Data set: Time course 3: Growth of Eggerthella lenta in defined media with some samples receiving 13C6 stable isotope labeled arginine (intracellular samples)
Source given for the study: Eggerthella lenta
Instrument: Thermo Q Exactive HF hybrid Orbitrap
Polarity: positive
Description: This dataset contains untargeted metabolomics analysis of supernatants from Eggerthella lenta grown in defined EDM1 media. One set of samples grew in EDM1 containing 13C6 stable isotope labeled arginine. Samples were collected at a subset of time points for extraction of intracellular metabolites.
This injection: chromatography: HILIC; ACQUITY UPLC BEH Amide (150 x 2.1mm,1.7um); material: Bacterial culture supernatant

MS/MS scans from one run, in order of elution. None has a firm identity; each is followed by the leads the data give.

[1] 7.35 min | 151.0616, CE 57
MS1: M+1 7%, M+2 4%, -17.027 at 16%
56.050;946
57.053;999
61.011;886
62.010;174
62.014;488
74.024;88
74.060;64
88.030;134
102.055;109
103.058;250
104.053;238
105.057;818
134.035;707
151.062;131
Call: Ion formula C5H12NO2S+; adduct and structure open. What was isolated is the M+1 isotope of that ion.

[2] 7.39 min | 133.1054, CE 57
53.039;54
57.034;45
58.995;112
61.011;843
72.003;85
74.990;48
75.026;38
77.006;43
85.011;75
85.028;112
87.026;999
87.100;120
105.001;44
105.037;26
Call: Ion formula C6H14NO2+; adduct and structure open. What was isolated is the M+1 isotope of that ion. The spectrum may be mixed.

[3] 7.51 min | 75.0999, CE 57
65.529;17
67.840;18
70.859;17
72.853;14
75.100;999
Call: Tentative composition C4H12N+. What was isolated is the M+1 isotope of that ion.

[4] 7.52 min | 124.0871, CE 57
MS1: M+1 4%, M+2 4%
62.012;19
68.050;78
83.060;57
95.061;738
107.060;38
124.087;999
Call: Likely formula C6H9N3 ([M+H]+, ion C6H10N3+).
Annotated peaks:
  124.087 C6H10N3+ precursor
  107.060 C6H7N2+
  95.061 C5H7N2+
  83.060 C4H7N2+
  68.050 C4H6N+

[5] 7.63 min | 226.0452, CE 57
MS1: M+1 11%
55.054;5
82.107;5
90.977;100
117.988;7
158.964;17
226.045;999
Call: Reads as inorganic or metal-containing ion.

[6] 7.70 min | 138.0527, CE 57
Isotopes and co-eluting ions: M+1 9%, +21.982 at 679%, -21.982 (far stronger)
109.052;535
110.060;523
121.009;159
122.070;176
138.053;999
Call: Tentative composition C5H9NNaO2+.

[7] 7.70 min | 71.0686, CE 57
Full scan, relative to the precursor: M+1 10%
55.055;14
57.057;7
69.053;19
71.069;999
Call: Ion formula C4H8N+; adduct and structure open. What was isolated is the M+1 isotope of that ion.

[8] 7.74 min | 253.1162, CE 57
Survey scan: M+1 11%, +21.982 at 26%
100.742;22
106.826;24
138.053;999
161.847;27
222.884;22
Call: [2M+Na]+ of C5H9NO2, probably Proline, O=C(O)C1CCCN1. This ion alone may not settle the call.
Annotated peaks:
  138.053 C5H9NNaO2+

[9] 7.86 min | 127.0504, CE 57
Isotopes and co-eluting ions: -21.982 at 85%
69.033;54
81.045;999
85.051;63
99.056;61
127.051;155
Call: [M+H]+ of C5H6N2O2, probably 4-imidazoleacetic acid, O=C(O)Cc1cnc[nH]1.
Annotated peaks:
  127.051 C5H7N2O2+ precursor
  99.056 C4H7N2O+
  81.045 C4H5N2+
  69.033 C4H5O+
Structure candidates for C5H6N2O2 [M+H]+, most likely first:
  4-imidazoleacetic acid, O=C(O)Cc1cnc[nH]1 (0.77)
  not listed (0.23)

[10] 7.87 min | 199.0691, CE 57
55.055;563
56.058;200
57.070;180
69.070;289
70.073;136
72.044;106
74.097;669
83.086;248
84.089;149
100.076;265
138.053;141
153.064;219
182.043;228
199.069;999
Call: Likely formula C6H12N2O4 ([M+Na]+, ion C6H12N2NaO4+). This ion alone may not settle the call. The spectrum may be mixed.
Annotated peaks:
  199.069 C6H12N2NaO4+ precursor
  182.043 C6H9NNaO4+
  153.064 C5H10N2NaO2+
  138.053 C5H9NNaO2+
  100.076 C5H10NO+
  83.086 C6H11+
  74.097 C4H12N+
  72.044 C3H6NO+
  69.070 C5H9+
  57.070 C4H9+
  55.055 C4H7+

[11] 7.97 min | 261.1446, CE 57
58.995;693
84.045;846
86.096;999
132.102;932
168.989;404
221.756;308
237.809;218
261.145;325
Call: [M+H]+ of C11H20N2O5; a weak lead is gamma-Glutamylleucine, CC(C)CC(NC(=O)CCC(N)C(=O)O)C(=O)O or something close to it. Class: Carboxylic acids and derivatives.
Annotated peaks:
  261.145 C11H21N2O5+ precursor
  132.102 C6H14NO2+
  86.096 C5H12N+
  84.045 C4H6NO+
Structure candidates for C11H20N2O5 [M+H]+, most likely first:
  gamma-Glutamylleucine, CC(C)CC(NC(=O)CCC(N)C(=O)O)C(=O)O (0.50)
  gamma-Glu-Ile, CCC(C)C(NC(=O)CCC(N)C(=O)O)C(=O)O (0.17)
  Glu-Leu, CC(C)CC(NC(=O)C(N)CCC(=O)O)C(=O)O (0.11)
  2-[[(4S)-4-amino-4-carboxybutanoyl]amino]hexanoic acid, CCCCC(NC(=O)CCC(N)C(=O)O)C(=O)O (0.04)
  not listed (0.18)

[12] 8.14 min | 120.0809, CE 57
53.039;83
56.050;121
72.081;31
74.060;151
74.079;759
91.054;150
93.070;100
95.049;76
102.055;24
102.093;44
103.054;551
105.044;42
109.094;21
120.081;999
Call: Ion formula C8H10N+; adduct and structure open. Possibly formed in the source. The spectrum may be mixed.
Annotated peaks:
  120.081 C8H10N+ precursor
  103.054 C8H7+
  93.070 C7H9+
  91.054 C7H7+
  56.050 C3H6N+
  53.039 C4H5+

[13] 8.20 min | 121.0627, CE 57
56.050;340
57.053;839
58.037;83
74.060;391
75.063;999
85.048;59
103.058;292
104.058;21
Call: By mass alone: 74.060 C3H8NO+, 56.050 C3H6N+. The spectrum may be mixed.

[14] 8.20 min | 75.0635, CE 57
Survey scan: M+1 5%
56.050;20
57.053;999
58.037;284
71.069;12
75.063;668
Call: Ion formula C3H8NO+; adduct and structure open. What was isolated is the M+1 isotope of that ion.

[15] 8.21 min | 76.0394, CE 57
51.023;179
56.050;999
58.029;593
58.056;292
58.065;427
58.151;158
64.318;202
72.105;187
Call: Ion formula C2H6NO2+; adduct and structure open. Much of the strong signal is not assigned to this ion.

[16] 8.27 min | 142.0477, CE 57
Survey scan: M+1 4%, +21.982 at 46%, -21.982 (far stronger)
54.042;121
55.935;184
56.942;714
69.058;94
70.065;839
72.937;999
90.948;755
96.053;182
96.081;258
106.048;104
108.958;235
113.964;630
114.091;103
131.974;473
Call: Tentative composition C4H9NNaO3+. Much of the strong signal is not assigned to this ion.

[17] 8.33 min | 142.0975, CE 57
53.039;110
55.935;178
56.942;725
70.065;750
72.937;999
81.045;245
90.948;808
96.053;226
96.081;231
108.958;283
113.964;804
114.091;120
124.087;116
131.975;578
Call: Likely formula C6H11N3O ([M+H]+, ion C6H12N3O+). Much of the strong signal is not assigned to this ion. The spectrum may be mixed.

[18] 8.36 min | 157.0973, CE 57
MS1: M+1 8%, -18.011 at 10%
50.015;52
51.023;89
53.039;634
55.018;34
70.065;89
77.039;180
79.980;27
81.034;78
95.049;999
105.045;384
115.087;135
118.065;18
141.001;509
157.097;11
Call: Likely formula C7H12N2O2 ([M+H]+, ion C7H13N2O2+).
Annotated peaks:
  157.097 C7H13N2O2+ precursor
  115.087 C5H11N2O+
  105.045 C6H5N2+
  95.049 C6H7O+
  81.034 C5H5O+
  77.039 C6H5+
  70.065 C4H8N+
  53.039 C4H5+
  51.023 C4H3+

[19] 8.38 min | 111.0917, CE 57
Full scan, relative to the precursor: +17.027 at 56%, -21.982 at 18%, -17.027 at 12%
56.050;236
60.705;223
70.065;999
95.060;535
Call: Ion formula C6H11N2+; adduct and structure open.
Annotated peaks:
  95.060 C5H7N2+
  70.065 C4H8N+
  56.050 C3H6N+

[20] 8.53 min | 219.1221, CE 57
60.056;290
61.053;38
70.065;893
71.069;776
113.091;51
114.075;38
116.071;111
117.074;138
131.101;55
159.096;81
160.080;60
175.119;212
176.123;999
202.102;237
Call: By mass alone: 70.065 C4H8N+. Possible markers: 70.065 (proline immonium). The spectrum may be mixed.

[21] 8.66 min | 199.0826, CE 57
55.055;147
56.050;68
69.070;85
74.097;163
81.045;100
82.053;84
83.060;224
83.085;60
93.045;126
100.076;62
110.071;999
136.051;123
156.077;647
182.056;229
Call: Tentatively 2-(carbamoylamino)-3-(1H-imidazol-5-yl)propanoic acid, NC(=O)NC(Cc1cnc[nH]1)C(=O)O (C7H10N4O3, [M+H]+). Class: Carboxylic acids and derivatives. The spectrum may be mixed.
Annotated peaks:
  182.056 C7H8N3O3+
  156.077 C6H10N3O2+
  136.051 C6H6N3O+
  110.071 C5H8N3+
  100.076 C5H10NO+
  93.045 C5H5N2+
  83.060 C4H7N2+
  81.045 C4H5N2+
  69.070 C5H9+
  56.050 C3H6N+
  55.055 C4H7+
Structure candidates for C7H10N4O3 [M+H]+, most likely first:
  2-(carbamoylamino)-3-(1H-imidazol-5-yl)propanoic acid, NC(=O)NC(Cc1cnc[nH]1)C(=O)O (0.66)
  not listed (0.34)

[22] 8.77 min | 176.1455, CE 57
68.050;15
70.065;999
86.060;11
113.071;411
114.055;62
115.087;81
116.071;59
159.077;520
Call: By mass alone: 70.065 C4H8N+. Possible markers: 70.065 (proline immonium). The spectrum may be mixed.

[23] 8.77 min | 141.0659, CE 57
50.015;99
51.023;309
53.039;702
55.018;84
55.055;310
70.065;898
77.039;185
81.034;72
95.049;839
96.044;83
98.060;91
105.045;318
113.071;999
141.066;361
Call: Likely formula C6H8N2O2 ([M+H]+, ion C6H9N2O2+). The spectrum may be mixed.
Annotated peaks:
  141.066 C6H9N2O2+ precursor
  113.071 C5H9N2O+
  105.045 C6H5N2+
  98.060 C5H8NO+
  96.044 C5H6NO+
  81.034 C5H5O+
  70.065 C4H8N+
  55.055 C4H7+
  55.018 C3H3O+
  53.039 C4H5+
  51.023 C4H3+

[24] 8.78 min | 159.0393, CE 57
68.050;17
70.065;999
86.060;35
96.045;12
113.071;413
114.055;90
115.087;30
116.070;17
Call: No annotation. The spectrum may be mixed.

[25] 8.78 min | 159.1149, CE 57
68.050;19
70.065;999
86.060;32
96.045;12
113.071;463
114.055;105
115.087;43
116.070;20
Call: Unknown.

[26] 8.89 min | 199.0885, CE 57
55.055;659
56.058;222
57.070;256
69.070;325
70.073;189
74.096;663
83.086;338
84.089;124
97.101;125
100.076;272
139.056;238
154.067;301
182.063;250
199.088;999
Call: [M+Na]+ of C6H13N3O3, probably Citrulline, NC(=O)NCCCC(N)C(=O)O. Class: Carboxylic acids and derivatives. What was isolated is the M+1 isotope of that ion. The spectrum may be mixed.

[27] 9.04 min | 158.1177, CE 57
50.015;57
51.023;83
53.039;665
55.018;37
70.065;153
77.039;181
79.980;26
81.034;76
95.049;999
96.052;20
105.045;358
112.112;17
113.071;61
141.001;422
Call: Likely formula C8H15NO2 ([M+H]+, ion C8H16NO2+). The spectrum may be mixed.
Annotated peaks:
  95.049 C6H7O+
  81.034 C5H5O+
  77.039 C6H5+
  70.065 C4H8N+
  53.039 C4H5+
  51.023 C4H3+

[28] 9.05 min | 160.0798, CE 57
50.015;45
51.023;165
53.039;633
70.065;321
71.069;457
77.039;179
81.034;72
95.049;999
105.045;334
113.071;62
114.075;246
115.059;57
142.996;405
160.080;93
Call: Ion formula C6H11N2O3+; adduct and structure open. What was isolated is the M+1 isotope of that ion. The spectrum may be mixed.

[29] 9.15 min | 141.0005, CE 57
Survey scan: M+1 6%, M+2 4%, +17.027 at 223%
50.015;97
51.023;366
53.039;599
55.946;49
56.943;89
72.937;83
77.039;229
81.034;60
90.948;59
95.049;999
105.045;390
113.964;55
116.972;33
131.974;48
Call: Ion formula C6H5O2S+; adduct and structure open. Much of the strong signal is not assigned to this ion.
